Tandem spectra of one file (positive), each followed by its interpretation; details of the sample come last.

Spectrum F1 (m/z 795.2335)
vs, > 70 %: 409.110 [C17H22NaO10+] | m, 10–30 %: 185.042 [C6H10NaO5+], 247.058 [C11H12NaO5+], 409.182 [C19H30NaO8+]
What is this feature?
Tentative composition C34H44NaO20+. Retention 234 s.

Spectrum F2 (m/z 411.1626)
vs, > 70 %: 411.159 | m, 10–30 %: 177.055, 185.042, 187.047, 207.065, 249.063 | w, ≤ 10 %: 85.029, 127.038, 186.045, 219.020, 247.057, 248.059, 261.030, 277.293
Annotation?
Fragments with one fitting formula: 85.029 C4H5O2+. No formula scored well. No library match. Retention 234 s.

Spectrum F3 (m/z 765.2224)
vs, > 70 %: 379.100 [C16H20NaO9+], 409.110 [C17H22NaO10+] | s, 30–70 %: 185.042 [C6H10NaO5+] | m, 10–30 %: 247.058 [C11H12NaO5+], 409.182 [C19H30NaO8+] | w, ≤ 10 %: 111.999, 187.874, 217.047 [C10H10NaO4+], 234.927, 509.245, 551.271
What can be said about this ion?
Tentative composition C33H42NaO19+. Retention 235 s.

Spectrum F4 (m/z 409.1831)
vs, > 70 %: 247.058 [C11H12NaO5+], 409.183 [C19H30NaO8+ precursor] | m, 10–30 %: 185.042 [C6H10NaO5+] | w, ≤ 10 %: 265.066
Annotation?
Tentative composition C19H30NaO8+. Retention 239 s.

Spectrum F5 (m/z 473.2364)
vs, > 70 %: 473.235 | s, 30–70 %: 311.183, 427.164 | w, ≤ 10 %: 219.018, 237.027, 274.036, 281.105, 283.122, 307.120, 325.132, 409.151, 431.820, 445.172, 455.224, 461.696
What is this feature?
Composition C21H38NaO10+; not identified further. This scan alone may not settle the call. Retention 241 s.

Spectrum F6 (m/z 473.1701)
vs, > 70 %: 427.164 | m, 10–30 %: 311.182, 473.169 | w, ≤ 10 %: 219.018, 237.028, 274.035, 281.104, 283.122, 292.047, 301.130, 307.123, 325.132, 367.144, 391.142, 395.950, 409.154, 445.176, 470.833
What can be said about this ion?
Neutral losses: CH2O2 to 427.164. Formula candidates: C19H29N4O8S+ (score 0.08, explains 87%). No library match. Retention 242 s.

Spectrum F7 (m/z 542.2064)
vs, > 70 %: 211.096 [C11H15O4+] | m, 10–30 %: 137.060 [C8H9O2+], 193.086 [C11H13O3+], 209.081 [C11H13O4+] | w, ≤ 10 %: 101.972, 123.117, 149.060 [C9H9O2+], 163.075, 167.071 [C9H11O3+], 168.163, 177.055, 199.216, 223.042, 295.134 [C19H19O3+], 327.161 [C20H23O4+], 457.243
What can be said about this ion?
Tentative composition C25H36NO10S+. Retention 255 s.

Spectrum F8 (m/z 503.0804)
vs, > 70 %: 503.079 [C21H20NaO13+ precursor] | m, 10–30 %: 185.042 [C6H10NaO5+], 341.027 [C15H10NaO8+] | w, ≤ 10 %: 63.074, 70.890, 340.018 [C15H9NaO8+•], 454.756
What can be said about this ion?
[M+Na]+ of C21H20O13; a weak lead is Myricetin-3-O-galactoside, O=c1c(OC2OC(CO)C(O)C(O)C2O)c(-c2cc(O)c(O)c(O)c2)oc2cc(O)cc(O)c12 or something close to it. Class: Flavonoids. Retention 256 s.
Chance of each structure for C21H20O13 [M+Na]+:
  Myricetin-3-O-galactoside, O=c1c(OC2OC(CO)C(O)C(O)C2O)c(-c2cc(O)c(O)c(O)c2)oc2cc(O)cc(O)c12, p=0.65
  something else, p=0.35

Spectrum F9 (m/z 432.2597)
vs, > 70 %: 207.138 [C13H19O2+], 225.148 [C13H21O3+] | s, 30–70 %: 189.128 [C13H17O+] | m, 10–30 %: 149.096 [C10H13O+] | w, ≤ 10 %: 81.910, 85.029, 93.917, 105.071, 137.096 [C9H13O+], 147.117, 151.075, 161.133, 171.117, 179.144, 317.246, 320.130
Which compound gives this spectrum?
Tentative composition C21H38NO8+. This scan alone may not settle the call. Retention 258 s.

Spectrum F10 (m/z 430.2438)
vs, > 70 %: 216.123 [C10H18NO4+] | s, 30–70 %: 223.133 [C13H19O3+] | m, 10–30 %: 123.117 [C9H15+], 165.091 [C10H13O2+], 205.122 [C13H17O2+], 430.247 [C21H36NO8+ precursor] | w, ≤ 10 %: 81.071, 102.092, 115.039 [C5H7O3+], 159.066 [C7H11O4+], 159.117, 163.112 [C11H15O+], 176.092, 177.127 [C12H17O+], 187.112, 242.139, 263.079, 298.201
Best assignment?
Likely COC(=O)CCC(=O)OCCN1C(C)(C)CC(OC(=O)CCC(=O)OC)CC1(C)C (C21H35NO8, [M+H]+). This scan alone may not settle the call. Retention 259 s.
Chance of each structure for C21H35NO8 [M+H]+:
  COC(=O)CCC(=O)OCCN1C(C)(C)CC(OC(=O)CCC(=O)OC)CC1(C)C, p=0.72
  something else, p=0.28

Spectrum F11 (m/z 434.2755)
vs, > 70 %: 227.164 [C13H23O3+] | s, 30–70 %: 240.094, 249.099, 434.276 [C21H40NO8+ precursor] | m, 10–30 %: 121.102 [C9H13+], 191.144 [C13H19O+], 209.154 [C13H21O2+], 214.087 [C13H12NO2+] | w, ≤ 10 %: 57.951, 62.943, 73.029 [C3H5O2+], 163.148 [C12H19+], 368.176
Annotation?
Ion C21H40NO8+, likely [M+NH4]+ of C21H36O8; structure open. Retention 264 s.

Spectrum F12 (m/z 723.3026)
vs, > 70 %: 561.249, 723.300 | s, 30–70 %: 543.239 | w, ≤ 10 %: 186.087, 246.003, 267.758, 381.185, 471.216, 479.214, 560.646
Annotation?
Neutral losses: C6H10O5 to 561.249, C6H12O6 to 543.239. No formula scored well. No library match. Retention 267 s.

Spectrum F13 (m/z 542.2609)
vs, > 70 %: 137.060 [C8H9O2+] | s, 30–70 %: 163.075 [C10H11O2+], 295.132, 327.159 | m, 10–30 %: 133.065 [C9H9O+], 151.075 [C9H11O2+] | w, ≤ 10 %: 82.872, 149.060 [C9H9O2+], 203.105, 355.803, 439.992
Which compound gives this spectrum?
[M+NH4]+ of C26H36O11; a weak lead is Secoisolariciresinol monoglucoside, COc1cc(CC(CO)C(COC2OC(CO)C(O)C(O)C2O)Cc2ccc(O)c(OC)c2)ccc1O or something close to it. Class: Lignan glycosides. Retention 270 s.
Chance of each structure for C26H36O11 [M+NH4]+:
  Secoisolariciresinol monoglucoside, COc1cc(CC(CO)C(COC2OC(CO)C(O)C(O)C2O)Cc2ccc(O)c(OC)c2)ccc1O, p=0.53
  COc1cc(CC(CO)C(CO)Cc2ccc(OC3OC(CO)C(O)C(O)C3O)c(OC)c2)ccc1O, p=0.10
  something else, p=0.37

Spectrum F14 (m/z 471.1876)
vs, > 70 %: 309.133 [C16H21O6+] | s, 30–70 %: 109.029 [C6H5O2+], 127.039 [C6H7O3+], 195.138 [C12H19O2+], 241.143 [C13H21O4+], 327.143 [C16H23O7+] | m, 10–30 %: 95.086 [C7H11+], 139.075 [C8H11O2+], 141.018 [C6H5O4+], 213.039 [C9H9O6+], 223.133 [C13H19O3+], 309.167, 323.118, 369.155 [C18H25O8+], 435.164 [C22H27O9+], 453.176 [C22H29O10+] | w, ≤ 10 %: 177.127 [C12H17O+], 425.147
Annotation?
Tentative composition C22H31O11+. Retention 273 s.

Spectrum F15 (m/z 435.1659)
vs, > 70 %: 109.029 [C6H5O2+] | m, 10–30 %: 241.143 [C13H21O4+], 309.133 [C16H21O6+], 435.164 [C22H27O9+ precursor] | w, ≤ 10 %: 53.039, 81.034 [C5H5O+], 83.050, 127.039 [C6H7O3+], 133.101, 139.075, 177.128, 195.028, 195.138 [C12H19O2+], 201.163, 223.132, 237.185, 285.149, 303.159
Annotation?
Tentative composition C22H27O9+. Retention 274 s.

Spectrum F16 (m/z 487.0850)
vs, > 70 %: 487.085 [C21H20NaO12+ precursor] | m, 10–30 %: 185.042 [C6H10NaO5+], 325.032 [C15H10NaO7+] | w, ≤ 10 %: 75.914, 161.025, 291.922, 324.024 [C15H9NaO7+•], 407.238, 463.133
Best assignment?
[M+Na]+ of C21H20O12; a weak lead is Hyperoside, O=c1c(OC2OC(CO)C(O)C(O)C2O)c(-c2ccc(O)c(O)c2)oc2cc(O)cc(O)c12 or something close to it. Class: Flavonoids. Retention 275 s.
Chance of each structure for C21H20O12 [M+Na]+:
  Hyperoside, O=c1c(OC2OC(CO)C(O)C(O)C2O)c(-c2ccc(O)c(O)c2)oc2cc(O)cc(O)c12, p=0.64
  Isoquercitroside, O=c1c(OC2OC(C(O)CO)C(O)C2O)c(-c2ccc(O)c(O)c2)oc2cc(O)cc(O)c12, p=0.08
  something else, p=0.28

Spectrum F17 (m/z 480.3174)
vs, > 70 %: 237.185 [C15H25O2+] | s, 30–70 %: 133.101 [C10H13+], 219.174 [C15H23O+] | m, 10–30 %: 127.113 [C8H15O+], 143.107 [C8H15O2+], 201.164 [C15H21+] | w, ≤ 10 %: 56.979, 58.919, 69.015, 71.050 [C4H7O+], 71.056, 109.102 [C8H13+], 125.097 [C8H13O+], 147.117 [C11H15+], 150.053, 213.974, 255.194, 273.206 [C15H29O4+]
What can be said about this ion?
Ion C23H46NO9+, likely [M+NH4]+ of C23H42O9; structure open. Retention 279 s.

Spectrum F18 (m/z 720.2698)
vs, > 70 %: 359.149 [C20H23O6+] | m, 10–30 %: 209.081 [C11H13O4+], 223.042, 327.123 [C19H19O5+] | w, ≤ 10 %: 149.060, 153.055 [C8H9O3+], 167.069, 177.055, 181.086, 187.880, 219.198, 246.765, 299.128, 313.106, 341.137, 361.165 [C20H25O6+], 371.149, 424.950
What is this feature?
Tentative composition C31H46NO18+. This scan alone may not settle the call. Retention 280 s.
Chance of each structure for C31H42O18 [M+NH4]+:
  CC=C1C(OC2OC(CO)C(O)C(O)C2O)OC=C(C(=O)OC)C1CC(=O)OCCc1ccc(O)c(OC2OC(CO)C(O)C(O)C2O)c1, p=0.17
  CC=C1C(OC2OC(CO)C(O)C(O)C2O)OC=C(C(=O)OC)C1CC(=O)OCCc1ccc(OC2OC(CO)C(O)C(O)C2O)c(O)c1, p=0.08
  something else, p=0.75

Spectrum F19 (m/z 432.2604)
vs, > 70 %: 165.127 [C11H17O+], 207.138 [C13H19O2+] | m, 10–30 %: 123.117 [C9H15+], 189.128 [C13H17O+] | w, ≤ 10 %: 79.894, 85.029 [C4H5O2+], 147.116 [C11H15+], 157.135, 161.132 [C12H17+], 179.143 [C12H19O+], 209.970, 227.993, 248.123, 428.081, 432.259 [C21H38NO8+ precursor]
Annotation?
Ion C21H38NO8+, likely [M+NH4]+ of C21H34O8; structure open. Retention 285 s.

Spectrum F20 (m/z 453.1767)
vs, > 70 %: 109.029 [C6H5O2+], 309.133 [C16H21O6+] | s, 30–70 %: 127.039 [C6H7O3+], 195.138 [C12H19O2+], 241.144 [C13H21O4+] | m, 10–30 %: 95.086 [C7H11+], 139.075 [C8H11O2+], 177.128 [C12H17O+], 195.029 [C9H7O5+], 223.134, 327.142, 407.333, 435.167 [C22H27O9+] | w, ≤ 10 %: 81.034 [C5H5O+], 97.029 [C5H5O2+], 213.039 [C9H9O6+], 307.887, 362.786
Identity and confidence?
Tentative composition C22H29O10+. Retention 286 s.

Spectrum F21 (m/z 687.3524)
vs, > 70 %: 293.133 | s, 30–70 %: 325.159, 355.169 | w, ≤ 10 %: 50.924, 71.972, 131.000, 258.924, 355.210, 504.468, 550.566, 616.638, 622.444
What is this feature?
Formula candidates: C39H52NaO9+ (score 0.26, explains 62%). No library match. Retention 286 s.

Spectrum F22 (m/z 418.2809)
vs, > 70 %: 211.169 [C13H23O2+] | s, 30–70 %: 193.159 [C13H21O+] | m, 10–30 %: 109.102 [C8H13+], 119.086 [C9H11+], 135.117 [C10H15+], 175.148 [C13H19+] | w, ≤ 10 %: 57.007, 133.102 [C10H13+], 174.954, 247.841
Which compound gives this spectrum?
Ion C21H40NO7+, likely [M+NH4]+ of C21H36O7; structure open. Retention 289 s.

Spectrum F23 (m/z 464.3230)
vs, > 70 %: 221.190 [C15H25O+] | s, 30–70 %: 239.200 [C15H27O2+] | m, 10–30 %: 127.112 [C8H15O+], 203.180 [C15H23+] | w, ≤ 10 %: 105.070, 119.086 [C9H11+], 133.101, 135.118, 229.797, 280.965, 460.505
Which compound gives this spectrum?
Ion C23H46NO8+, likely [M+NH4]+ of C23H42O8; structure open. Retention 295 s.

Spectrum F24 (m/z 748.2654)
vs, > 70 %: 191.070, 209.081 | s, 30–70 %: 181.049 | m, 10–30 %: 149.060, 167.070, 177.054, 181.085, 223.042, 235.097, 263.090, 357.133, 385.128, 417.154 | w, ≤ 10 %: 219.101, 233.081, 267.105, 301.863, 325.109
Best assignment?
Formula candidates: C36H46NO14S+ (score 0.14, explains 92%). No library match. Retention 296 s.

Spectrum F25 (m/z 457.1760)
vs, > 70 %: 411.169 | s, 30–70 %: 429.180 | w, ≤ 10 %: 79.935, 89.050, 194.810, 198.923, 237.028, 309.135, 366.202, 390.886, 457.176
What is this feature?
Neutral losses: CO to 429.180. Formula candidates: C19H29N4O7S+ (score 0.24, explains 75%). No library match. Retention 297 s.

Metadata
Organism: Miconia hispidula
MS platform: Orbitrap Fusion
Setting: botanical garden, adult live plants
Material: leaf
Dataset: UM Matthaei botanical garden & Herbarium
Tags: Plant peptides
